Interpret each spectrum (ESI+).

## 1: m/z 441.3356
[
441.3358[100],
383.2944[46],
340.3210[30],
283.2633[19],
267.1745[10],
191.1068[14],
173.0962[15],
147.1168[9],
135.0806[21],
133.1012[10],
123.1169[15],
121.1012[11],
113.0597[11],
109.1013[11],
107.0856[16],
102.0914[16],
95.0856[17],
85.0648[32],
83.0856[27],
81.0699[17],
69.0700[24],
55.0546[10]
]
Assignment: Ion C29H45O3+, likely [M+H]+ of C29H44O3; structure open. Eluted at 7.8 min.
Peaks:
55.0546 C4H7+
69.0700 C5H9+
81.0699 C6H9+
83.0856 C6H11+
85.0648 C5H9O+
95.0856 C7H11+
107.0856 C8H11+
109.1013 C8H13+
113.0597 C6H9O2+
121.1012 C9H13+
123.1169 C9H15+
133.1012 C10H13+
135.0806 C9H11O+
147.1168 C11H15+
173.0962 C12H13O+
191.1068 C12H15O2+
267.1745 C19H23O+
283.2633 C18H35O2+
383.2944 C26H39O2+ (C3H6O lost)
441.3358 C29H45O3+ (precursor)

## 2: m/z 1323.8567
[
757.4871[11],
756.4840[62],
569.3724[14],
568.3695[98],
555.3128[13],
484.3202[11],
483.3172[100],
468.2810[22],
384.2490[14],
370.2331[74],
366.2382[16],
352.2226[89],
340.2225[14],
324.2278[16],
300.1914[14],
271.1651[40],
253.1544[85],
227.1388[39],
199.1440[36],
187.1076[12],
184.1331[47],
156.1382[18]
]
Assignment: Small ions: 156.1382 C9H18NO+. Eluted at 8.0 min.

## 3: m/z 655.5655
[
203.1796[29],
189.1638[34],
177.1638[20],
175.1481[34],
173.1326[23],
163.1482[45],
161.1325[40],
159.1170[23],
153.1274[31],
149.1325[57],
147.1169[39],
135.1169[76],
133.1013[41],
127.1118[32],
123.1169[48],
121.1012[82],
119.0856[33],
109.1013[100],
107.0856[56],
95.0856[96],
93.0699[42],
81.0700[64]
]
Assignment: Ranked ion formulas (unconfirmed): C43H75O4+ 0.85. If right, neutral C43H74O4, [M+H]+. Under C43H75O4+: assigned ions: 203.1796 C15H23+, 189.1638 C14H21+, 177.1638 C13H21+, 175.1481 C13H19+, 173.1326 C13H17+, 163.1482 C12H19+, 161.1325 C12H17+, 159.1170 C12H15+, 153.1274 C10H17O+, 149.1325 C11H17+, 147.1169 C11H15+, 135.1169 C10H15+, 133.1013 C10H13+, 127.1118 C8H15O+, 123.1169 C9H15+, 121.1012 C9H13+, 119.0856 C9H11+, 109.1013 C8H13+, 107.0856 C8H11+, 95.0856 C7H11+, 93.0699 C7H9+, 81.0700 C6H9+. Eluted at 7.9 min.

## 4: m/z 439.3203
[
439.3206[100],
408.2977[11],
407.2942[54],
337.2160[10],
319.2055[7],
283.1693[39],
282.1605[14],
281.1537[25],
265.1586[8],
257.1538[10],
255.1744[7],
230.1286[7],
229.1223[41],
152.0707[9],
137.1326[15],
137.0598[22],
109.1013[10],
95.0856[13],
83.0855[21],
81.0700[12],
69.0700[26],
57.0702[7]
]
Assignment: Ion formula probably C29H43O3+. Eluted at 8.0 min.
Peaks:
57.0702 C4H9+
69.0700 C5H9+
81.0700 C6H9+
83.0855 C6H11+
95.0856 C7H11+
109.1013 C8H13+
137.0598 C8H9O2+
137.1326 C10H17+
229.1223 C15H17O2+
255.1744 C18H23O+
257.1538 C17H21O2+
265.1586 C19H21O+
281.1537 C19H21O2+
282.1605 C19H22O2+•
283.1693 C19H23O2+
337.2160 C23H29O2+
407.2942 C28H39O2+ (CH4O lost)
439.3206 C29H43O3+ (precursor)

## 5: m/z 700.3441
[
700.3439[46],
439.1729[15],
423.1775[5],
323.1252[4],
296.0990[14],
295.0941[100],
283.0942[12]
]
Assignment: Unassigned. Eluted at 7.7 min.

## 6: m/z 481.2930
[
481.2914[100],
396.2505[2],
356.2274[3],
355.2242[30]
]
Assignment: Ion C28H42NaO5+, likely [M+Na]+ of C28H42O5; structure open. Eluted at 7.9 min.
Possible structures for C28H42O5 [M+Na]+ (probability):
30% Chaxine B, CC(C)C(C)C=CC(C)C1CCC2C(=CC(=O)OC3(C)CCC(O)CC3=O)C(=O)CCC21C
5% CC(C)C(C)C=CC(C)C1CCC2C(=CC(=O)OC3CCC(C)(O)C(=O)C3)C(=O)CCC21C
65% not listed
Peaks:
355.2242 C21H32NaO3+
481.2914 C28H42NaO5+ (precursor)

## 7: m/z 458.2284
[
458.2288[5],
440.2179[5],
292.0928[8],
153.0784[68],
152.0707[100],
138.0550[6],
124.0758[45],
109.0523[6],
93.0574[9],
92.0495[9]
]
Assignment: Ion C24H32N3O6+, likely [M+H]+ of C24H31N3O6; structure open. Eluted at 8.0 min.
Peaks:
92.0495 C6H6N+
124.0758 C7H10NO+
138.0550 C7H8NO2+
152.0707 C8H10NO2+
153.0784 C8H11NO2+•
292.0928 C13H14N3O5+
440.2179 C24H30N3O5+ (H2O lost)
458.2288 C24H32N3O6+ (precursor)

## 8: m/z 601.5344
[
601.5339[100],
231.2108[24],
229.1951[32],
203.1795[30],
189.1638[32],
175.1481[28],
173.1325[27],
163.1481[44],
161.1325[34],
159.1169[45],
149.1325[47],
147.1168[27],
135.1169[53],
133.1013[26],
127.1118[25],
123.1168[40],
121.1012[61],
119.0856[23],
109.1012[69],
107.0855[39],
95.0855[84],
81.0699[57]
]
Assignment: Ranked ion formulas (unconfirmed): C43H69O+ 0.87. If right, neutral C43H68O, [M+H]+. Under C43H69O+: main product ions: 231.2108 C17H27+, 229.1951 C17H25+, 203.1795 C15H23+, 189.1638 C14H21+, 175.1481 C13H19+, 173.1325 C13H17+, 163.1481 C12H19+, 161.1325 C12H17+, 159.1169 C12H15+, 149.1325 C11H17+, 147.1168 C11H15+, 135.1169 C10H15+, 133.1013 C10H13+, 127.1118 C8H15O+, 123.1168 C9H15+, 121.1012 C9H13+, 119.0856 C9H11+, 109.1012 C8H13+, 107.0855 C8H11+, 95.0855 C7H11+, 81.0699 C6H9+. Eluted at 7.9 min.

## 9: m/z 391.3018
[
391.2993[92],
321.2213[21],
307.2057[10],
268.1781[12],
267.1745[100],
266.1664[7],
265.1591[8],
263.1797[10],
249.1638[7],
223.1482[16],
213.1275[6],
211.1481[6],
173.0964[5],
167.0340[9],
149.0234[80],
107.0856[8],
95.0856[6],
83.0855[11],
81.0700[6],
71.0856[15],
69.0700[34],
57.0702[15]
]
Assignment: Small ions: 107.0856 C8H11+, 95.0856 C7H11+, 83.0855 C6H11+, 81.0700 C6H9+, 71.0856 C5H11+, 69.0700 C5H9+, 57.0702 C4H9+. Eluted at 7.7 min.

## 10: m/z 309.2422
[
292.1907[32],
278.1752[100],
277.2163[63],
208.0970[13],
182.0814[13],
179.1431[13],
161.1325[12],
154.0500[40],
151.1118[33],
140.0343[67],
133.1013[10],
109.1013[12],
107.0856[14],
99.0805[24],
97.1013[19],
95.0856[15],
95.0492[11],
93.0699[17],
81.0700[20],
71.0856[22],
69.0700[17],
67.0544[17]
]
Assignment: Composition C19H33O3+; not identified further. Eluted at 7.7 min.
Peaks:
67.0544 C5H7+
69.0700 C5H9+
71.0856 C5H11+
81.0700 C6H9+
93.0699 C7H9+
95.0492 C6H7O+
95.0856 C7H11+
97.1013 C7H13+
99.0805 C6H11O+
107.0856 C8H11+
109.1013 C8H13+
133.1013 C10H13+
151.1118 C10H15O+
161.1325 C12H17+
179.1431 C12H19O+
277.2163 C18H29O2+ (CH4O lost)

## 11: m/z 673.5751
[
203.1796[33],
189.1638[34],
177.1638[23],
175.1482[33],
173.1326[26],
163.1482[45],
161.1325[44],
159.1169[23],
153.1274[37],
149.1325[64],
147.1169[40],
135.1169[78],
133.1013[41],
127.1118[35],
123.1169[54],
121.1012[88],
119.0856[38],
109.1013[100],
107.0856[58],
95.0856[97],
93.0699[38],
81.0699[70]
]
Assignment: Ranked ion formulas (unconfirmed): C43H77O5+ 0.60. If right, neutral C43H76O5, [M+H]+. Under C43H77O5+: assigned ions: 203.1796 C15H23+, 189.1638 C14H21+, 177.1638 C13H21+, 175.1482 C13H19+, 173.1326 C13H17+, 163.1482 C12H19+, 161.1325 C12H17+, 159.1169 C12H15+, 153.1274 C10H17O+, 149.1325 C11H17+, 147.1169 C11H15+, 135.1169 C10H15+, 133.1013 C10H13+, 127.1118 C8H15O+, 123.1169 C9H15+, 121.1012 C9H13+, 119.0856 C9H11+, 109.1013 C8H13+, 107.0856 C8H11+, 95.0856 C7H11+, 93.0699 C7H9+, 81.0699 C6H9+. Eluted at 7.9 min.

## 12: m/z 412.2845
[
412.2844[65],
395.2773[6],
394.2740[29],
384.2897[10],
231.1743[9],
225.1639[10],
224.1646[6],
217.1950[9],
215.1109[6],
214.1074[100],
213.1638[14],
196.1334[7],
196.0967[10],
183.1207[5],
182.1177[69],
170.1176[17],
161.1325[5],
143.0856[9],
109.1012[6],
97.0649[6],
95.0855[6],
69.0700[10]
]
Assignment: Composition C26H38NO3+; not identified further. Eluted at 7.9 min.
Peaks:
69.0700 C5H9+
95.0855 C7H11+
97.0649 C6H9O+
109.1012 C8H13+
143.0856 C11H11+
161.1325 C12H17+
170.1176 C9H16NO2+
182.1177 C10H16NO2+
196.0967 C10H14NO3+
196.1334 C11H18NO2+
213.1638 C16H21+
217.1950 C16H25+
224.1646 C13H22NO2+
225.1639 C17H21+
231.1743 C16H23O+
384.2897 C25H38NO2+ (CO lost)
394.2740 C26H36NO2+ (H2O lost)
412.2844 C26H38NO3+ (precursor)

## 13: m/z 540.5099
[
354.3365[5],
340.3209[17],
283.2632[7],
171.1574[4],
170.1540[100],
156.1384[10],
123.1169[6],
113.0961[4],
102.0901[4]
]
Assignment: Ion formula probably C32H66N3O3+. Eluted at 7.8 min.
Peaks:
113.0961 C7H13O+
123.1169 C9H15+
156.1384 C9H18NO+
170.1540 C10H20NO+
283.2632 C18H35O2+
340.3209 C21H42NO2+
354.3365 C22H44NO2+

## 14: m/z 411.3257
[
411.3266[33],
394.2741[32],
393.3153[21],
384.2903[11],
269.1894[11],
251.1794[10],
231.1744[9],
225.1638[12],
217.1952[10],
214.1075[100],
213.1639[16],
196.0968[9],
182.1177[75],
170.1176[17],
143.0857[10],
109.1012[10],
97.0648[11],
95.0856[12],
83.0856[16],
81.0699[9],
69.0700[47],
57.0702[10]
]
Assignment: Composition C28H43O2+; not identified further. This scan alone may not settle the call. Some main peaks are unassigned, so the spectrum may be mixed. Eluted at 7.8 min.

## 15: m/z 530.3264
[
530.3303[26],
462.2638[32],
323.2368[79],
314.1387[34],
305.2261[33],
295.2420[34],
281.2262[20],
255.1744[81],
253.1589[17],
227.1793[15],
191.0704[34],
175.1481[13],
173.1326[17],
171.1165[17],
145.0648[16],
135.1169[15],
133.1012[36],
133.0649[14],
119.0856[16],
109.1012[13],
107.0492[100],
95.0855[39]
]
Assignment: Ion C34H44NO4+, likely [M+H]+ of C34H43NO4; structure open. Eluted at 7.8 min.
Peaks:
95.0855 C7H11+
107.0492 C7H7O+
109.1012 C8H13+
119.0856 C9H11+
133.0649 C9H9O+
133.1012 C10H13+
135.1169 C10H15+
145.0648 C10H9O+
171.1165 C13H15+
173.1326 C13H17+
175.1481 C13H19+
191.0704 C11H11O3+
227.1793 C17H23+
253.1589 C18H21O+
255.1744 C18H23O+
281.2262 C21H29+
295.2420 C22H31+
305.2261 C23H29+
314.1387 C18H20NO4+
323.2368 C23H31O+
462.2638 C29H36NO4+ (C5H8 lost)
530.3303 C34H44NO4+ (precursor)

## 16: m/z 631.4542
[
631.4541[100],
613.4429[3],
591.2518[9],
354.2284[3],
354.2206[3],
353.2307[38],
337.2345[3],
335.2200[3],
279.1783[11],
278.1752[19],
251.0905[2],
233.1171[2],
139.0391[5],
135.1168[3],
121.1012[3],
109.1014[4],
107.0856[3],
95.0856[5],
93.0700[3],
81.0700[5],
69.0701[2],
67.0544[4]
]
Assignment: Ion formula probably C36H64NaO7+. Eluted at 7.9 min.
Peaks:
67.0544 C5H7+
69.0701 C5H9+
81.0700 C6H9+
93.0700 C7H9+
95.0856 C7H11+
107.0856 C8H11+
109.1014 C8H13+
121.1012 C9H13+
135.1168 C10H15+
139.0391 C7H7O3+
233.1171 C14H17O3+
251.0905 C13H15O5+
335.2200 C18H32NaO4+
337.2345 C18H34NaO4+
353.2307 C18H34NaO5+
613.4429 C36H62NaO6+ (H2O lost)
631.4541 C36H64NaO7+ (precursor)

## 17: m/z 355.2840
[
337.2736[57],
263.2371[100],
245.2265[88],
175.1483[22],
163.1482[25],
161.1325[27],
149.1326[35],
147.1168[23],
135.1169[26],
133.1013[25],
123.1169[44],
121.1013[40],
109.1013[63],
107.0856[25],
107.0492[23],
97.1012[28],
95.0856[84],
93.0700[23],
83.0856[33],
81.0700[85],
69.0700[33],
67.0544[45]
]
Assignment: Ion C21H39O4+, likely [M+H]+ of C21H38O4; structure open. Eluted at 7.7 min.
Peaks:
67.0544 C5H7+
69.0700 C5H9+
81.0700 C6H9+
83.0856 C6H11+
93.0700 C7H9+
95.0856 C7H11+
97.1012 C7H13+
107.0492 C7H7O+
107.0856 C8H11+
109.1013 C8H13+
121.1013 C9H13+
123.1169 C9H15+
133.1013 C10H13+
135.1169 C10H15+
147.1168 C11H15+
149.1326 C11H17+
161.1325 C12H17+
163.1482 C12H19+
175.1483 C13H19+
245.2265 C18H29+
263.2371 C18H31O+ (C3H8O3 lost)
337.2736 C21H37O3+ (H2O lost)

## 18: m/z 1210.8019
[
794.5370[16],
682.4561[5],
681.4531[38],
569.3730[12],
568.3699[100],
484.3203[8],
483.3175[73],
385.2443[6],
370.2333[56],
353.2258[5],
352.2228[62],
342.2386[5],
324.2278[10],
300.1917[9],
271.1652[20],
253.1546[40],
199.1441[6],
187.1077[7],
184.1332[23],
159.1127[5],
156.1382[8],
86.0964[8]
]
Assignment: Small ions: 156.1382 C9H18NO+, 86.0964 C5H12N+. Eluted at 8.0 min.

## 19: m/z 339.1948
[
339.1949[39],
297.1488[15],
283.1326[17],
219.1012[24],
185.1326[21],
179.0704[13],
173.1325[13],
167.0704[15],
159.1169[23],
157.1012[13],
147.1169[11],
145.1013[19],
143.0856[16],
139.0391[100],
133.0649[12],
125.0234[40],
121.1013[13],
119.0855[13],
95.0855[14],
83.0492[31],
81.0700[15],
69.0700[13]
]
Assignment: Ion formula probably C22H27O3+. Eluted at 7.8 min.
Peaks:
69.0700 C5H9+
81.0700 C6H9+
83.0492 C5H7O+
95.0855 C7H11+
119.0855 C9H11+
121.1013 C9H13+
125.0234 C6H5O3+
133.0649 C9H9O+
139.0391 C7H7O3+
143.0856 C11H11+
145.1013 C11H13+
147.1169 C11H15+
157.1012 C12H13+
159.1169 C12H15+
167.0704 C9H11O3+
173.1325 C13H17+
179.0704 C10H11O3+
185.1326 C14H17+
219.1012 C13H15O3+
283.1326 C18H19O3+ (C4H8 lost)
297.1488 C19H21O3+ (C3H6 lost)
339.1949 C22H27O3+ (precursor)

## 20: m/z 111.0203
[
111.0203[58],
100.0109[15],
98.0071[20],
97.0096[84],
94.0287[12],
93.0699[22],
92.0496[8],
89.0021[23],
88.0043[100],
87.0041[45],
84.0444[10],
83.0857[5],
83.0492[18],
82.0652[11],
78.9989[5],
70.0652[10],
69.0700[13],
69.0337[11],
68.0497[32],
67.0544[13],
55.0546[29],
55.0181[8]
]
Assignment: Small ions: 55.0181 C3H3O+. Eluted at 7.9 min.

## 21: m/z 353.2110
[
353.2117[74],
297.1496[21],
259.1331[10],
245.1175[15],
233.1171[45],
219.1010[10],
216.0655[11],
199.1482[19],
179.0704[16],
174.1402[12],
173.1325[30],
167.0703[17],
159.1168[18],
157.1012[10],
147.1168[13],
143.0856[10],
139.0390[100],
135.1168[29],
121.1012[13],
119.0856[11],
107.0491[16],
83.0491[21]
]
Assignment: Ion C23H29O3+, likely [M+H]+ of C23H28O3; structure open. Eluted at 8.0 min.
Possible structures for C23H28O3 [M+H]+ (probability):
20% Citreoviripyrone A, COc1cc(=O)oc(C=CC=CC2C(C)C3(C)C=C(C)C=C(C)C23)c1C
18% Citreomontanin, CC=C(C)C=C(C)C=C(C)C=CC=CC=Cc1oc(=O)cc(OC)c1C
62% not listed
Peaks:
83.0491 C5H7O+
107.0491 C7H7O+
119.0856 C9H11+
121.1012 C9H13+
135.1168 C10H15+
139.0390 C7H7O3+
143.0856 C11H11+
147.1168 C11H15+
157.1012 C12H13+
159.1168 C12H15+
167.0703 C9H11O3+
173.1325 C13H17+
174.1402 C13H18+•
179.0704 C10H11O3+
199.1482 C15H19+
219.1010 C13H15O3+
233.1171 C14H17O3+
245.1175 C15H17O3+
259.1331 C16H19O3+ (C7H10 lost)
297.1496 C19H21O3+ (C4H8 lost)
353.2117 C23H29O3+ (precursor)

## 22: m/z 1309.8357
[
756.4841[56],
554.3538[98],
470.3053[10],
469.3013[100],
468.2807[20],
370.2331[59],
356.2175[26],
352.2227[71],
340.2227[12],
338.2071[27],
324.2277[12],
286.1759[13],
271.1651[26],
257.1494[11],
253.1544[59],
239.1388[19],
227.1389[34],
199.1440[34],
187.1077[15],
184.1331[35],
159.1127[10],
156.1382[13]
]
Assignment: Small ions: 159.1127 C7H15N2O2+, 156.1382 C9H18NO+. Eluted at 7.8 min.

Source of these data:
Species named by the depositors: Alternaria
Instrument: Q Exactive
Study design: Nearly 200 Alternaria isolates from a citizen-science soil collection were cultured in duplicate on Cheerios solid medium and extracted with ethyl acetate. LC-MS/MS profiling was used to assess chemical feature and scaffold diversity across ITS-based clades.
Time: 3 weeks
Method: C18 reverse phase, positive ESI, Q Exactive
Material: fungal culture extract
Extract: ethyl acetate
Dataset: Chemical and Genetic Fungal Diversity
